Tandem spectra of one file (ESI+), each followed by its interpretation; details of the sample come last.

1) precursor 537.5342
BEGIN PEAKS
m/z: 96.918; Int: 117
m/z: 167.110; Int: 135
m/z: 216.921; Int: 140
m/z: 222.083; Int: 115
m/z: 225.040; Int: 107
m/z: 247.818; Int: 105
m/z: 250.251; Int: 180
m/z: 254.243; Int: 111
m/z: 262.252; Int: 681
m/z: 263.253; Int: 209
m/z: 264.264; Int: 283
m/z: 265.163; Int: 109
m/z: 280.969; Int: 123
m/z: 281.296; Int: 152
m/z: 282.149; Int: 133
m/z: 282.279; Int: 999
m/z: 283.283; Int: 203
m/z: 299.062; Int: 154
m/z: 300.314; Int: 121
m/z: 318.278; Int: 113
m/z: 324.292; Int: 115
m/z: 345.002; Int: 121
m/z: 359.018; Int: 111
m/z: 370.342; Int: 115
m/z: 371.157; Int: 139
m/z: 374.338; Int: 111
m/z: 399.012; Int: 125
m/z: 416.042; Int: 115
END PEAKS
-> Best ion formula, uncertain: C34H69N2O2+. A better scan would help confirm this. Some main peaks are unassigned, so the spectrum may be mixed. Retention 685 s.

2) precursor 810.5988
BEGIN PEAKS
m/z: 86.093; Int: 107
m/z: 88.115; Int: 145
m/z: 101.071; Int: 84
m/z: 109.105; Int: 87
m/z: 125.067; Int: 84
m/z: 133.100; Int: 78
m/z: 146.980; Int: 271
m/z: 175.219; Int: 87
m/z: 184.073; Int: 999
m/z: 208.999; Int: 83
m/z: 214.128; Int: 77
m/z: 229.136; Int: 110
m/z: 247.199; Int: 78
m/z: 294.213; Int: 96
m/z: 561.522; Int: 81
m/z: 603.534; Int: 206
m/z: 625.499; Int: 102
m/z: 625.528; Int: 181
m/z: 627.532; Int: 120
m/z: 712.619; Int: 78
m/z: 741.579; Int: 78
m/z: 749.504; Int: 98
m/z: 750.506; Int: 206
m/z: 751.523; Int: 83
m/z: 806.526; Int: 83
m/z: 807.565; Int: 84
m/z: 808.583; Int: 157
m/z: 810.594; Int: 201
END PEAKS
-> Probably PC 38:4, C46H84NO8P, as [M+H]+. Retention 687 s.
Annotated peaks: 133.100 = C10H13+; 208.999 = C9H6O4P+; 561.522 = C37H69O3+; 603.534 = C39H71O4+; 627.532 = C41H71O4+; 712.619 = C46H82NO4+ (loss of H3PO4); 741.579 = C43H82O7P+ (loss of C3H3NO); 751.523 = C43H76O8P+ (loss of C3H9N); 810.594 = C46H85NO8P+ precursor

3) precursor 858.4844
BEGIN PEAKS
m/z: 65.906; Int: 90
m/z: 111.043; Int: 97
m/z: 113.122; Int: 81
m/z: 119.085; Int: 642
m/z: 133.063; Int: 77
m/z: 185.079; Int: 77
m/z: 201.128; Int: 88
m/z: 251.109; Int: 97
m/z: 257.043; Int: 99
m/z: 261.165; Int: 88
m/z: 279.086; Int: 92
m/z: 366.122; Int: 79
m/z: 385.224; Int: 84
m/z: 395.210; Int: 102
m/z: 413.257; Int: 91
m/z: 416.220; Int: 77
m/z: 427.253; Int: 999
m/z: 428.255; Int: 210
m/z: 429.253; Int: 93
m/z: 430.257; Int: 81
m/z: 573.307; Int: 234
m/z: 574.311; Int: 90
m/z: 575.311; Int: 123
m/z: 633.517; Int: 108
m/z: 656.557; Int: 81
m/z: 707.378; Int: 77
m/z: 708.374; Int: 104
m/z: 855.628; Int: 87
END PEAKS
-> Best ion formula, uncertain: C43H72NO16+. Retention 690 s.
Annotated peaks: 111.043 = C6H7O2+; 119.085 = C9H11+; 133.063 = C9H9O+; 185.079 = C9H13O4+; 201.128 = C14H17O+; 257.043 = C14H9O5+; 261.165 = C20H21+; 279.086 = C14H15O6+; 366.122 = C10H24NO13+; 416.220 = C27H30NO3+; 427.253 = C19H39O10+; 429.253 = C33H33+; 430.257 = C25H36NO5+; 573.307 = C25H49O14+; 707.378 = C34H59O15+; 708.374 = C33H58NO15+

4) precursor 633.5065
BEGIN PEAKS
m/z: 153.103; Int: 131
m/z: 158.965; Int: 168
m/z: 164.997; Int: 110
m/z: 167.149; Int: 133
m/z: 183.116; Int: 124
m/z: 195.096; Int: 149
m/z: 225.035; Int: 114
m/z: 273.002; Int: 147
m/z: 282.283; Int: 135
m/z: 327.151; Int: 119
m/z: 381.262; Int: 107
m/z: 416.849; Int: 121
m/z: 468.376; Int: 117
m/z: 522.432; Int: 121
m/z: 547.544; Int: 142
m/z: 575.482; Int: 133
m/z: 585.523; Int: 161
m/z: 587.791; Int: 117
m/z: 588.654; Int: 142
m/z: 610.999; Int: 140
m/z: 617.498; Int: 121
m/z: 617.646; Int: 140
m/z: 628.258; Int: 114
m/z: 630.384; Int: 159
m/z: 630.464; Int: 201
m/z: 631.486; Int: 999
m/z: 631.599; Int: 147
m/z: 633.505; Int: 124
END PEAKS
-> Best ion formula, uncertain: C34H69N2O8+. A better scan would help confirm this. Retention 693 s.

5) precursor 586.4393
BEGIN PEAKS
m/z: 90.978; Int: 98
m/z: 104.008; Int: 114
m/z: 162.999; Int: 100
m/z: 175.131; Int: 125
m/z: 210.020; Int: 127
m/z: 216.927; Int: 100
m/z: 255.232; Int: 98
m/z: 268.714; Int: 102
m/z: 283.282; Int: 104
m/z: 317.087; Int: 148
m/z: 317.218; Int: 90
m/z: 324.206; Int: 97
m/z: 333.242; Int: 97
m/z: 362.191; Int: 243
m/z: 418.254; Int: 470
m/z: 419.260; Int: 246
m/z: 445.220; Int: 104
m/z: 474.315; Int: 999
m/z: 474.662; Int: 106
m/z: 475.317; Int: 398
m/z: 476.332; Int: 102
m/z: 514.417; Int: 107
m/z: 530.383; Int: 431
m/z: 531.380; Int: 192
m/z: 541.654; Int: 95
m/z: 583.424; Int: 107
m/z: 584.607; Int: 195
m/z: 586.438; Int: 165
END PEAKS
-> Best ion formula, uncertain: C38H56N3O2+. A better scan would help confirm this. Retention 703 s.

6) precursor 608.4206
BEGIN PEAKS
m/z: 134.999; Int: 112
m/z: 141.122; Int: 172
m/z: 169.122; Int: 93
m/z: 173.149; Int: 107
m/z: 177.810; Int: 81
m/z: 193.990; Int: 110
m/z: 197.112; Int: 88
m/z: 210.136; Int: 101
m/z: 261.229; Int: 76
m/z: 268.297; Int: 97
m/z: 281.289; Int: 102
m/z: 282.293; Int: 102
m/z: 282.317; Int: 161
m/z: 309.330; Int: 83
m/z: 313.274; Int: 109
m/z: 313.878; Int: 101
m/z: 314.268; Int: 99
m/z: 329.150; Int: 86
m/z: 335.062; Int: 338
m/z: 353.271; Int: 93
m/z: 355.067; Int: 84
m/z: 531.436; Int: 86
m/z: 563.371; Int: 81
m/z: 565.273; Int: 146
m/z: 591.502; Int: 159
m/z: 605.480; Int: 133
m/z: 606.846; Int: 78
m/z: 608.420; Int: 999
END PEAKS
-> Best ion formula, uncertain: C36H60NNaO3P+. This ion alone may not settle the call. Retention 703 s.

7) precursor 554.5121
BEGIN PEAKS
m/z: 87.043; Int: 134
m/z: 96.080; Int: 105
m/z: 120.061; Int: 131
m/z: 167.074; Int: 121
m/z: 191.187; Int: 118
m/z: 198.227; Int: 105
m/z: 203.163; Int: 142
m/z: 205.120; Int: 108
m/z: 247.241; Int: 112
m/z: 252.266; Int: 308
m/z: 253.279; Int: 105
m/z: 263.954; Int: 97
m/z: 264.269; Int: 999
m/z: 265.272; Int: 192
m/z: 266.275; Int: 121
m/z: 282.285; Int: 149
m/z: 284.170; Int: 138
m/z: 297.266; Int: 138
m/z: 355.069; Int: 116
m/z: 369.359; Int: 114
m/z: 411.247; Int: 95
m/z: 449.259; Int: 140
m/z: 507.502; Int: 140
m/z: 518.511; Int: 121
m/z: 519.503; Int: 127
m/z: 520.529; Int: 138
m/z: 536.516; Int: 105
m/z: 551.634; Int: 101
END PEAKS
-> Probably Cer 34:1;O3, C34H67NO4, as [M+H]+. Retention 710 s.
Annotated peaks: 87.043 = C4H7O2+; 96.080 = C6H10N+; 203.163 = C11H23O3+; 205.120 = C13H17O2+; 247.241 = C18H31+; 252.266 = C17H34N+; 264.269 = C18H34N+

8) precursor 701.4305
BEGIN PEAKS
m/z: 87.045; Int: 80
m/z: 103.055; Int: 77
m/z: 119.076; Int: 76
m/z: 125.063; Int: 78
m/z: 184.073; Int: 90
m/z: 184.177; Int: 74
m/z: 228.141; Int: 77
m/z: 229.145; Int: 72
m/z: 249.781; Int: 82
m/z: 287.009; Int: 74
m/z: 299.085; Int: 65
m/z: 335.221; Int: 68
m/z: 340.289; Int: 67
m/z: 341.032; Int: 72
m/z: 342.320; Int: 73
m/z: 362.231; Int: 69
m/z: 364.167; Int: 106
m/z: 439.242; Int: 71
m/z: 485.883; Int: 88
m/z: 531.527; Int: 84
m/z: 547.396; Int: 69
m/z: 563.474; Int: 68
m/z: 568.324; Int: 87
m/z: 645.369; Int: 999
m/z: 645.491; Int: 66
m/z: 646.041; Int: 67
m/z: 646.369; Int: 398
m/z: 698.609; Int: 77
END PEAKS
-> Losses from the precursor: C4H8 to 645.369. By mass alone: 87.045 C4H7O2+. Retention 715 s.

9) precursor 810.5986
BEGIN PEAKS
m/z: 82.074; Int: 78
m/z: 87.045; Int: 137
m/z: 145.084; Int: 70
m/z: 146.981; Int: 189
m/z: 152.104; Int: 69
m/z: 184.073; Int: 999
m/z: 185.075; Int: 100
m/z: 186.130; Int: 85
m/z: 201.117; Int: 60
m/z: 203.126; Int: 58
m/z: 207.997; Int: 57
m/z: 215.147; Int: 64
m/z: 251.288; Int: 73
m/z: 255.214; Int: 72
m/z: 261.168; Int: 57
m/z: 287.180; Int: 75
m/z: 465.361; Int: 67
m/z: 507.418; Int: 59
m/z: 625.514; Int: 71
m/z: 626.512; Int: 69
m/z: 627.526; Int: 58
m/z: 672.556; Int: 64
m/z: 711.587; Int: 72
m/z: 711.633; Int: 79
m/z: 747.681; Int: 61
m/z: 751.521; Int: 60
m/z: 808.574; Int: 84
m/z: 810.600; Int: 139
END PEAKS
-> Probably PC 38:4, C46H84NO8P, as [M+H]+. Retention 717 s.
Annotated peaks: 145.084 = C7H13O3+; 203.126 = C10H19O4+; 261.168 = C13H25O5+; 287.180 = C22H23+; 672.556 = C42H74NO5+; 711.587 = C46H79O5+ (loss of H6NO3P); 751.521 = C43H76O8P+ (loss of C3H9N); 810.600 = C46H85NO8P+ precursor

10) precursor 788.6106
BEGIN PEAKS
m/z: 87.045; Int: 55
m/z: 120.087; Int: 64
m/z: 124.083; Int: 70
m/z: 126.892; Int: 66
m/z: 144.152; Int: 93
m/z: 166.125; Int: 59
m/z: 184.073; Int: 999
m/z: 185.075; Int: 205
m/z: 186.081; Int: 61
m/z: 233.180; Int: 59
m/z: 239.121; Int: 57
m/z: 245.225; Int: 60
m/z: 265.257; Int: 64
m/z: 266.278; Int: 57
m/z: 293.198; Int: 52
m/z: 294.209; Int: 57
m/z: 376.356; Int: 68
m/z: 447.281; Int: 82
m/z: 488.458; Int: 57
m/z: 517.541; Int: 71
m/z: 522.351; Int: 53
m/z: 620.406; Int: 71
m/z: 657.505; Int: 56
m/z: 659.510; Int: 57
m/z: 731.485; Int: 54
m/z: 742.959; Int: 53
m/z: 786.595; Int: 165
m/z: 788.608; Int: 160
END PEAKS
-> Probably PC 36:1, C44H86NO8P, as [M+H]+. Retention 724 s.
Annotated peaks: 245.225 = C18H29+; 376.356 = C25H46NO+; 522.351 = C26H53NO7P+; 659.510 = C41H72O4P+; 788.608 = C44H87NO8P+ precursor

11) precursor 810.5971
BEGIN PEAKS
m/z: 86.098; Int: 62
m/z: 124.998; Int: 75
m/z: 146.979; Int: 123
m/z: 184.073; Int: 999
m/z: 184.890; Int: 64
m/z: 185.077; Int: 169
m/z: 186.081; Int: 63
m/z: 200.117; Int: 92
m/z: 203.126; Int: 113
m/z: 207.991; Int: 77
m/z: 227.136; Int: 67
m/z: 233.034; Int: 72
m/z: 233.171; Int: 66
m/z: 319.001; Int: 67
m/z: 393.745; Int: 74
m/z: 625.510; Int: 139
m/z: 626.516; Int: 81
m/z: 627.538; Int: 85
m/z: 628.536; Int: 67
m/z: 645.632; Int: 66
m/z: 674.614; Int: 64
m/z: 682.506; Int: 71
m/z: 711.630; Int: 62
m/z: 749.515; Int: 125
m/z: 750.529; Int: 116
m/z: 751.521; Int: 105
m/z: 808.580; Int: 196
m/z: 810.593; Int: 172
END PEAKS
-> Probably PC 38:4, C46H84NO8P, as [M+H]+. Retention 748 s.
Annotated peaks: 124.998 = C2H6O4P+; 203.126 = C10H19O4+; 233.034 = C12H10O3P+; 625.510 = C34H74O7P+; 626.516 = C40H68NO4+; 627.538 = C41H71O4+; 628.536 = C37H75NO4P+; 751.521 = C43H76O8P+ (loss of C3H9N); 810.593 = C46H85NO8P+ precursor

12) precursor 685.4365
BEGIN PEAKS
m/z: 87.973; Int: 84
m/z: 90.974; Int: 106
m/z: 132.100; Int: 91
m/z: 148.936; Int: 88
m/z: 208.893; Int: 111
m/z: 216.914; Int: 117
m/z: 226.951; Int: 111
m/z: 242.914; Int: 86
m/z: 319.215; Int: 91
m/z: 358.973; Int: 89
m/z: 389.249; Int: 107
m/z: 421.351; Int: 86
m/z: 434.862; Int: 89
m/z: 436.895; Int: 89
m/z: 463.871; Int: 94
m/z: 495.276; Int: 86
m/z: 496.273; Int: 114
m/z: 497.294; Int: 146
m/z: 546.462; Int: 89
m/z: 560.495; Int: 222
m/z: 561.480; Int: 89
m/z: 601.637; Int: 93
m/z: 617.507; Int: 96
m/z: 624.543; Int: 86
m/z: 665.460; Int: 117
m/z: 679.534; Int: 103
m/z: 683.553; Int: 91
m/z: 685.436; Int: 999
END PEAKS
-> Composition C42H63NaO4P+; not identified further. This ion alone may not settle the call. Retention 767 s.

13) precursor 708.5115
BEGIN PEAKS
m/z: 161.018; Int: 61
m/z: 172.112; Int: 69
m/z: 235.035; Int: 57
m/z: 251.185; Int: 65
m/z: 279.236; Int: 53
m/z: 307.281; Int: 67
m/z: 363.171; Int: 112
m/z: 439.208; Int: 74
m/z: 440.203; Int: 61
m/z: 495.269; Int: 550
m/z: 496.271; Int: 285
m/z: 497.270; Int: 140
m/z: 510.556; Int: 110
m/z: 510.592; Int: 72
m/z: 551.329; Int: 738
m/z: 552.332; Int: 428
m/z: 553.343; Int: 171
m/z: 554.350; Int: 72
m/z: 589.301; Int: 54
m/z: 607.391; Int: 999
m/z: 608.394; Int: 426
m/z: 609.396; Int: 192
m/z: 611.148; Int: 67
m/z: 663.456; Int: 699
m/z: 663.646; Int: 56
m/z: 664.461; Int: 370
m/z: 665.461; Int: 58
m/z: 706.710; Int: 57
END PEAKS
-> Losses from the precursor: C2H7N to 663.456. By mass alone: 172.112 C12H14N+. Retention 776 s.

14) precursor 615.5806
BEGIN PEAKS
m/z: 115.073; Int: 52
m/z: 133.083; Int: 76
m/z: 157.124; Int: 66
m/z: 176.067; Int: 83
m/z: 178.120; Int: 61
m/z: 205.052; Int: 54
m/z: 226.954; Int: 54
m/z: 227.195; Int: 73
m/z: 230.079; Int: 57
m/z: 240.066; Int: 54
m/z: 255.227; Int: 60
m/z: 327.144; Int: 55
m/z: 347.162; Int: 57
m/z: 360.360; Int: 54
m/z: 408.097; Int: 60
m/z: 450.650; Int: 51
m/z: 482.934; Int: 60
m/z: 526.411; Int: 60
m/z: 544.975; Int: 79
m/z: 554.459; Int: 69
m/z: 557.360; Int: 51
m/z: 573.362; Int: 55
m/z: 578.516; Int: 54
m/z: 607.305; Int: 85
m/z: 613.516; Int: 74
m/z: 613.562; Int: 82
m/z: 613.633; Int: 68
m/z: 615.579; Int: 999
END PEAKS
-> Best ion formula, uncertain: C38H76N2NaO2+. This ion alone may not settle the call. Retention 781 s.

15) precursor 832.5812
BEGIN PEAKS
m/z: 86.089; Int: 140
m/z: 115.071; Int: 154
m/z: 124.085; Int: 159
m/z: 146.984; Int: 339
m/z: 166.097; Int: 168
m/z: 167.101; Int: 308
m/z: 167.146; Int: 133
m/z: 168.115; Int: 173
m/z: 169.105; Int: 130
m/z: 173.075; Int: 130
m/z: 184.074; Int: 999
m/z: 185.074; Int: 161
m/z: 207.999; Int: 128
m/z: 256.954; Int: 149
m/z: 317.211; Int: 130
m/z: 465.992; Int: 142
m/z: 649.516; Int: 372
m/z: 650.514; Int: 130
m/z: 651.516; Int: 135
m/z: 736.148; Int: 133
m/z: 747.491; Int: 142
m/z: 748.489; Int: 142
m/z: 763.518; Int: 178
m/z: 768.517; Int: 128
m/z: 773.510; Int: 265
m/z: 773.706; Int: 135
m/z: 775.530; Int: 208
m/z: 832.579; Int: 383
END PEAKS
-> Probably PC 40:7, C48H82NO8P, as [M+H]+. A better scan would help confirm this. Retention 788 s.
Annotated peaks: 146.984 = C4H4O4P+; 207.999 = C5H7NO6P+; 317.211 = C20H29O3+; 747.491 = C43H72O8P+ (loss of C5H11N); 748.489 = C42H71NO8P+ (loss of C6H12); 773.510 = C45H74O8P+ (loss of C3H9N); 775.530 = C45H76O8P+ (loss of C3H7N); 832.579 = C48H83NO8P+ precursor

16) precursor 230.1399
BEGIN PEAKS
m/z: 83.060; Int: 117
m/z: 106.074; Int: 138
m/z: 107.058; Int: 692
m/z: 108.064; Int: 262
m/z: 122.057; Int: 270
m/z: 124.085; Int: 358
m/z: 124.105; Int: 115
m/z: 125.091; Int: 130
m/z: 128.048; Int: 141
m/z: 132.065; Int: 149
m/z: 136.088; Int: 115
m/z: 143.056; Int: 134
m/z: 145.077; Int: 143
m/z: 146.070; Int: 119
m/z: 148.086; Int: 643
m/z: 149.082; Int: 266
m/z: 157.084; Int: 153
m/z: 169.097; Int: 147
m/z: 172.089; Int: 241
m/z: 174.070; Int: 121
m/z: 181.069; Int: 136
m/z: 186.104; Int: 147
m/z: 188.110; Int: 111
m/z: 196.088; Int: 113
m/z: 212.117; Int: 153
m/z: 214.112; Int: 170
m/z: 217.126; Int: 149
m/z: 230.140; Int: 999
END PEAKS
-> Best ion formula, uncertain: C12H16N5+. This ion alone may not settle the call. Retention 794 s.

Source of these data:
Source given for the study: Homo sapiens
Instrument: maXis
Preparation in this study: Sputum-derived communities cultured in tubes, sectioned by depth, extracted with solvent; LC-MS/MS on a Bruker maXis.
Material: sputum culture section
Treatment: tobramycin
Study: 3D WinCF Tubes
